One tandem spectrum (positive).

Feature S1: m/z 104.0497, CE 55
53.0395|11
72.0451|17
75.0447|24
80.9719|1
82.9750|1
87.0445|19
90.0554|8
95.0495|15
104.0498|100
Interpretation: The ion is C7H6N+. This scan alone may not settle the call. The spectrum may be mixed. RT = 9.0 min

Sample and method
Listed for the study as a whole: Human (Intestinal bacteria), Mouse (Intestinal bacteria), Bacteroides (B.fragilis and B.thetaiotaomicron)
MS platform: Thermo Q-Exactive HF
Material: culture medium supernatant
Treatment: 13C-labelled inulin tracer
Time: 24 h
Method: Fmoc-derivatization-LC-HRMS
Title: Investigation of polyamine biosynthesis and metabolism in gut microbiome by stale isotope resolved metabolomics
